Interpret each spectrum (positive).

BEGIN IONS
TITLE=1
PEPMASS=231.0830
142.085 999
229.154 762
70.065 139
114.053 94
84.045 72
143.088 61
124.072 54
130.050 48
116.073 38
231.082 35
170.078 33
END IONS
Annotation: Fragments with one fitting formula: 70.065 C4H8N+. It comes off at 24 s.

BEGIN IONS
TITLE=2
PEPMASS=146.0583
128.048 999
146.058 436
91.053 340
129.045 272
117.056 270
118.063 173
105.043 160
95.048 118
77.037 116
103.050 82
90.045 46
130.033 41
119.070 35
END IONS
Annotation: Losses from the precursor: H2O to 128.048, CO to 118.063. Candidate ion formulas, none certain: C7H9NNaO+, score 0.09. It comes off at 46 s.

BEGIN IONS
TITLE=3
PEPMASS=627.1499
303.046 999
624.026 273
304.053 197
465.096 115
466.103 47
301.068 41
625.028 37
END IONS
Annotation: Losses from the precursor: C6H10O5 to 465.096, C12H20O10 to 303.046. It comes off at 49 s.

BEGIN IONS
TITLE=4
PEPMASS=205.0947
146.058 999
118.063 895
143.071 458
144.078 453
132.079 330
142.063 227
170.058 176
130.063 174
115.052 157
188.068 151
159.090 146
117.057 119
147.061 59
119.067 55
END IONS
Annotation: Losses from the precursor: NH3 to 188.068, H2O + NH3 to 170.058, CH2O2 to 159.090, C2H5NO2 to 130.063. Fragments with one fitting formula: 143.071 C7H11O3+. It comes off at 56 s.

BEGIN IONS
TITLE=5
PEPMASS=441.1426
204.043 999
441.141 947 C18H25N4O7S+ (precursor)
254.101 626
124.087 614 C6H10N3+
108.044 425 C6H6NO+
156.012 356 C6H6NO2S+
186.033 168
318.064 164 C12H16NO7S+ (C6H9N3 lost)
122.061 136 C7H8NO+
279.091 121 C12H15N4O2S+ (C6H10O5 lost)
321.098 115
255.107 115
270.098 110 C12H16NO6+ (C6H9N3OS lost)
236.091 105 C12H14NO4+
END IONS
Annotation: Likely Cc1cc(C)nc(NS(=O)(=O)c2ccc(NC3OC(CO)C(O)C(O)C3O)cc2)n1 (C18H24N4O7S, [M+H]+). Likely class: Benzene and substituted derivatives. (p = 0.75). It comes off at 67 s.
Chance of each structure for C18H24N4O7S [M+H]+: 0.75 Cc1cc(C)nc(NS(=O)(=O)c2ccc(NC3OC(CO)C(O)C(O)C3O)cc2)n1; 0.25 not listed

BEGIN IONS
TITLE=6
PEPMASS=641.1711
317.066 999 C16H13O7+
163.039 324 C9H7O3+
318.069 199
479.115 106 C22H23O12+ (C6H10O5 lost)
287.056 63 C15H11O6+
317.007 33
END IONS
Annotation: [M+H]+ of C28H32O17; probably Isorhamnetin-3,7-di-O-glucoside, COc1cc(-c2oc3cc(OC4OC(CO)C(O)C(O)C4O)cc(O)c3c(=O)c2OC2OC(CO)C(O)C(O)C2O)ccc1O or a near isomer. Likely class: Flavonoids. (p = 0.85). It comes off at 78 s.

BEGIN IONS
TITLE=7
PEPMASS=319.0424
147.044 999 C9H7O2+ coumaroyl acylium
121.028 330 C7H5O2+ (C6H7NaO6 lost)
119.048 310 C8H7O+ (C5H5NaO7 lost)
169.024 222
139.041 179
173.004 160 C4H6NaO6+ (C9H6O2 lost)
148.048 156
237.027 51
END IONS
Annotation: Likely Coutaric acid, O=C(C=Cc1ccc(O)cc1)OC(C(=O)O)C(O)C(=O)O (C13H12O8, [M+Na]+). Likely class: Cinnamic acids and derivatives. (p = 0.72). It comes off at 84 s.
Chance of each structure for C13H12O8 [M+Na]+: 0.72 Coutaric acid, O=C(C=Cc1ccc(O)cc1)OC(C(=O)O)C(O)C(=O)O; 0.03 O=C(C=Cc1ccc(O)cc1)OC(=O)C(O)C(O)C(=O)O; 0.25 not listed

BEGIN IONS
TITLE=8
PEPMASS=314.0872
147.044 999 C9H7O2+ (C4H9NO6 lost)
119.049 214 C8H7O+ (C5H9NO7 lost)
149.059 210 C9H9O2+ (C4H7NO6 lost)
163.038 103
105.034 67 C7H5O+
148.046 54
135.042 48
END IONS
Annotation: Ion formula probably C13H16NO8+. (p = 0.70). It comes off at 86 s.

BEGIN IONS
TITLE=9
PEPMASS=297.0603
147.044 999 C9H7O2+ (C4H6O6 lost)
119.049 209 C8H7O+ (C5H6O7 lost)
148.048 137
91.055 43 C7H7+
120.081 33
END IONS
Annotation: Tentatively Coutaric acid, O=C(C=Cc1ccc(O)cc1)OC(C(=O)O)C(O)C(=O)O (C13H12O8, [M+H]+). Likely class: Cinnamic acids and derivatives. (p = 0.66). It comes off at 94 s.
Chance of each structure for C13H12O8 [M+H]+: 0.66 Coutaric acid, O=C(C=Cc1ccc(O)cc1)OC(C(=O)O)C(O)C(=O)O; 0.34 not listed

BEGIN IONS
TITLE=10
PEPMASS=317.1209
317.121 999 C14H21O8+ (precursor)
149.059 322 C9H9O2+ (C5H12O6 lost)
147.043 259 C9H7O2+ (C5H14O6 lost)
105.033 86 C7H5O+
148.048 80
150.061 54
119.050 52 C8H7O+ (C6H14O7 lost)
169.024 30
162.038 21
219.017 20
137.028 20
127.039 15 C6H7O3+ (C8H14O5 lost)
END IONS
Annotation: Ion formula probably C14H21O8+. A better scan would help confirm this. (p = 0.64). It comes off at 95 s.

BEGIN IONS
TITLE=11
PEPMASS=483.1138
153.018 999 C7H5O4+
195.030 440 C9H7O5+
321.060 172 C15H13O8+ (C6H10O5 lost)
303.050 102 C15H11O7+ (C6H12O6 lost)
154.021 66
139.039 62 C7H7O3+
219.029 58 C11H7O5+
167.036 54
196.031 45
177.022 37
127.040 33
END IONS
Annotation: Tentatively O=C1c2c(O)cc(O)cc2OC(c2cc(O)c(O)c(OC3OC(CO)C(O)C(O)C3O)c2)C1O or a related isomer (C21H22O13, [M+H]+). Likely class: Flavonoids. (p = 0.50). It comes off at 112 s.

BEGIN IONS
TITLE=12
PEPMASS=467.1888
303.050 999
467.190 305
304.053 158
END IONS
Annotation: Ion formula probably C21H32NaO10+. Some main peaks are unassigned, so the spectrum may be mixed. It comes off at 120 s.

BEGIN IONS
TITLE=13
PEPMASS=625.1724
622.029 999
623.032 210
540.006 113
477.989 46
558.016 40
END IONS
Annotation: The ion is C28H33O16+. Some main peaks are unassigned, so the spectrum may be mixed. It comes off at 146 s.

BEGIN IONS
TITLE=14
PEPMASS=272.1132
132.044 999 C8H6NO+ (C4H12O5 lost)
146.061 225 C9H8NO+ (C3H10O5 lost)
172.075 186 C11H10NO+ (CH8O5 lost)
120.044 157 C7H6NO+ (C5H12O5 lost)
134.060 147 C8H8NO+ (C4H10O5 lost)
218.080 143 C12H12NO3+ (3 H2O lost)
150.054 137
133.044 83
118.064 70
200.072 64 C12H10NO2+ (H8O4 lost)
122.063 46
148.041 37
132.011 33
END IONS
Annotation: Tentatively O=C(O)c1ccccc1NCC(O)C(O)C(O)CO (C12H17NO6, [M+H]+). Likely class: Benzene and substituted derivatives. (p = 0.70). It comes off at 151 s.
Chance of each structure for C12H17NO6 [M+H]+: 0.70 O=C(O)c1ccccc1NCC(O)C(O)C(O)CO; 0.30 not listed

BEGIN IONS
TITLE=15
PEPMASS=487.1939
191.082 999 C10H11N2O2+
325.140 824 C15H21N2O6+ (C6H10O5 lost)
307.129 534 C15H19N2O5+ (C6H12O6 lost)
287.054 183
326.143 152
192.082 112
308.133 102
175.085 57
289.118 44 C15H17N2O4+ (C6H14O7 lost)
99.044 34
END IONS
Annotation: Ion C21H31N2O11+, likely [M+H]+ of C21H30N2O11; structure open. Likely class: Diazanaphthalenes. (p = 0.86). It comes off at 193 s.

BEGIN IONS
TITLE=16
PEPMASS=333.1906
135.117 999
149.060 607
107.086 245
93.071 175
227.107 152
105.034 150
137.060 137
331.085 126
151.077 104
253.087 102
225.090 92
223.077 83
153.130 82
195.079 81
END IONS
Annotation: Fragments with one fitting formula: 135.117 C10H15+, 107.086 C8H11+, 93.071 C7H9+. It comes off at 203 s.

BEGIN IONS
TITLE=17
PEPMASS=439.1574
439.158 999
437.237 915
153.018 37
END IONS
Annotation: Ion formula probably C19H28NaO10+. It comes off at 209 s.

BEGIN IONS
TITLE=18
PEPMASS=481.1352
151.039 999 C8H7O3+
317.065 204 C16H13O7+ (C6H12O5 lost)
319.076 191
319.047 155 C15H11O8+ (C7H14O4 lost)
139.037 90
316.080 83
320.049 66
152.044 59
193.046 57
318.064 44
479.205 41
320.083 37
301.072 36
133.066 32
END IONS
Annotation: Ion C22H25O12+, likely [M+H]+ of C22H24O12; structure open. (p = 0.87). It comes off at 212 s.

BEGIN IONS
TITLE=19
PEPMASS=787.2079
317.066 999 C16H13O7+
318.069 156
625.155 154 C31H29O14+ (C6H10O5 lost)
479.119 74 C22H23O12+
301.073 60 C16H13O6+
626.158 44
END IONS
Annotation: Tentatively Petunidin 3-(6''-p-coumarylglucoside)-5-glucoside, COc1cc(-c2[o+]c3cc(O)cc(OC4OC(CO)C(O)C(O)C4O)c3cc2OC2OC(COC(=O)C=Cc3ccc(O)cc3)C(O)C(O)C2O)cc(O)c1O or a related isomer (C37H39O19, [M]+). Likely class: Flavonoids. (p = 0.52). It comes off at 223 s.
Chance of each structure for C37H39O19 [M]+: 0.29 Petunidin 3-(6''-p-coumarylglucoside)-5-glucoside, COc1cc(-c2[o+]c3cc(O)cc(OC4OC(CO)C(O)C(O)C4O)c3cc2OC2OC(COC(=O)C=Cc3ccc(O)cc3)C(O)C(O)C2O)cc(O)c1O; 0.07 COc1cc(-c2[o+]c3cc(O)cc(OC4OC(CO)C(O)C(O)C4O)c3cc2OC2OC(CO)C(OC(=O)C=Cc3ccc(O)cc3)C(O)C2O)cc(O)c1O; 0.64 not listed

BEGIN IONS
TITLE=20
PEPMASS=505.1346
301.071 999 C16H13O6+
302.074 238
303.050 190 C15H11O7+
286.046 47
304.049 40
END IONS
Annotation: Ion C24H25O12+, likely [M+H]+ of C24H24O12; structure open. Likely class: Flavonoids. (p = 0.71). It comes off at 225 s.

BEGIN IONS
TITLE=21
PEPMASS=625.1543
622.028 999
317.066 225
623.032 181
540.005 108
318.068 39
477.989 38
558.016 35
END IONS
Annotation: The ion is C31H29O14+. A better scan would help confirm this. Some main peaks are unassigned, so the spectrum may be mixed. It comes off at 236 s.

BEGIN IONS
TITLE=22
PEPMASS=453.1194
191.034 999 C10H7O4+
301.071 211 C16H13O6+ (C8H8O3 lost)
259.061 205 C14H11O5+ (C10H10O4 lost)
123.044 157 C7H7O2+
192.038 139
137.023 133 C7H5O3+
411.107 113 C22H19O8+ (C2H2O lost)
165.054 98 C9H9O3+
147.043 97 C9H7O2+
207.068 83
163.039 83 C9H7O3+
343.083 81 C18H15O7+ (C6H6O2 lost)
317.065 76 C16H13O7+ (C8H8O2 lost)
313.075 71
END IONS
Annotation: Tentatively Cinchonain-Ib, O=C1CC(c2ccc(O)c(O)c2)c2c(cc(O)c3c2OC(c2ccc(O)c(O)c2)C(O)C3)O1 (C24H20O9, [M+H]+). Likely class: Flavonoids. (p = 0.66). It comes off at 239 s.
Chance of each structure for C24H20O9 [M+H]+: 0.66 Cinchonain-Ib, O=C1CC(c2ccc(O)c(O)c2)c2c(cc(O)c3c2OC(c2ccc(O)c(O)c2)C(O)C3)O1; 0.05 cinchonain Id, O=C1CC(c2ccc(O)c(O)c2)c2c(O)cc3c(c2O1)CC(O)C(c1ccc(O)c(O)c1)O3; 0.04 O=C1CC(c2ccc(O)c(O)c2)c2c(cc3c(c2O)CC(O)C(c2ccc(O)c(O)c2)O3)O1; 0.25 not listed

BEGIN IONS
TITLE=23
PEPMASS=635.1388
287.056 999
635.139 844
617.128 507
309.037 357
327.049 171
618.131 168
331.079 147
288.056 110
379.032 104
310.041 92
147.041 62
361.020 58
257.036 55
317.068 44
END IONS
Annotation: Losses from the precursor: H2O to 617.128. Candidate ion formulas, none certain: C30H28NaO14+, score 0.42. It comes off at 242 s.

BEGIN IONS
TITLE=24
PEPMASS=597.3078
337.274 999 C21H37O3+
338.276 209
287.055 118 C15H11O6+
337.201 36
123.117 35
263.238 33
END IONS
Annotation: A weak lead: LPI 18:2, C27H49O12P, [M+H]+. (p = 0.64). It comes off at 392 s.

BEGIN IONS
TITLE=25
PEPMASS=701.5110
575.506 999 C37H67O4+ (C2H7O4P lost)
576.508 512 C37H68O4+•
573.487 379 C37H65O4+ (C2H9O4P lost)
313.274 203 C19H37O3+
574.493 159 C37H66O4+•
239.236 121 C16H31O+
577.516 119 C37H69O4+ (C2H5O4P lost)
183.044 79 C12H7O2+
263.235 69 C18H31O+
109.100 64
149.133 61 C11H17+
605.422 57 C32H62O8P+ (C7H12 lost)
337.277 56
155.010 48 C3H8O5P+
END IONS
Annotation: Tentatively 1-palmitoyl-2-linoleoyl-glycero-3-phosphoethanol, CCCCCC=CCC=CCCCCCCCC(=O)OC(COC(=O)CCCCCCCCCCCCCCC)COP(=O)(O)OCC or a related isomer (C39H73O8P, [M+H]+). Likely class: Glycerophospholipids. (p = 0.55). It comes off at 445 s.
Chance of each structure for C39H73O8P [M+H]+: 0.55 1-palmitoyl-2-linoleoyl-glycero-3-phosphoethanol, CCCCCC=CCC=CCCCCCCCC(=O)OC(COC(=O)CCCCCCCCCCCCCCC)COP(=O)(O)OCC; 0.13 CCCCCC=CCC=CCCCCCCCC(=O)OCC(COP(=O)(O)OCC)OC(=O)CCCCCCCCCCCCCCC; 0.03 CCCCCC=CCC=CCCCCCCCC(=O)OC(COC(=O)C(C)CCCCCCCCCCCCC)COP(=O)(O)OCC; 0.29 not listed

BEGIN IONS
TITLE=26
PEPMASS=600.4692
133.086 999 C6H13O3+
415.257 615
177.113 426 C8H17O4+
89.061 279 C4H9O2+
600.462 155 C30H66NO10+ (precursor)
283.181 83
221.143 81
416.262 75
327.204 64
END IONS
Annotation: [M+NH4]+ of C30H62O10; probably Polidocanol, CCCCCCCCCCCCOCCOCCOCCOCCOCCOCCOCCOCCOCCO or a near isomer. Likely class: Organooxygen compounds. (p = 0.73). It comes off at 465 s.
Chance of each structure for C30H62O10 [M+NH4]+: 0.73 Polidocanol, CCCCCCCCCCCCOCCOCCOCCOCCOCCOCCOCCOCCOCCO; 0.27 not listed

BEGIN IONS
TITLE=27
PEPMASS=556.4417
133.085 999 C6H13O3+
177.112 860 C8H17O4+
371.229 658 C16H35O9+ (C12H27N lost)
89.059 623 C4H9O2+
239.149 111 C10H23O6+
372.232 105
327.209 97
END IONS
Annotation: [M+NH4]+ of C28H58O9; probably Octaethylene glycol monododecyl ether, CCCCCCCCCCCCOCCOCCOCCOCCOCCOCCOCCOCCO or a near isomer. Likely class: Organooxygen compounds. (p = 0.75). It comes off at 466 s.
Chance of each structure for C28H58O9 [M+NH4]+: 0.75 Octaethylene glycol monododecyl ether, CCCCCCCCCCCCOCCOCCOCCOCCOCCOCCOCCOCCO; 0.25 not listed

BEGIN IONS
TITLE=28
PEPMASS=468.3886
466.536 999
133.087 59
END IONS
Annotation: Ion formula probably C24H54NO7+. It comes off at 468 s.

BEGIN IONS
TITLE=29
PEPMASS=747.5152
575.504 999 C37H67O4+ (C3H9O6P lost)
603.533 583 C39H71O4+ (CH5O6P lost)
576.506 359
604.539 359 C39H72O4+•
745.478 98
149.000 81 C4H6O4P+
313.277 72
239.243 69
337.275 67 C21H37O3+
263.242 67
577.519 65 C37H69O4+ (C3H7O6P lost)
605.538 47
123.119 45
121.099 37
END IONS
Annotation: Ion C40H76O10P+, likely [M+H]+ of C40H75O10P; structure open. Likely class: Glycerophospholipids. A better scan would help confirm this. (p = 0.91). It comes off at 481 s.

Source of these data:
Source given for the study: food metagenome
Mass spectrometer: maXis
Preparation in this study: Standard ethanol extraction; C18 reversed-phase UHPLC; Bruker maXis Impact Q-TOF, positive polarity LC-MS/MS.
Material: grapes
Method: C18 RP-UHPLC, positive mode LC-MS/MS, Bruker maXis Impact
Extract: ethanol
Title: GFOP - Food - Plate2 fruit vegetable
Tags: Global FoodOmics, GFOP, Food, fruit, vegetable, microbiome
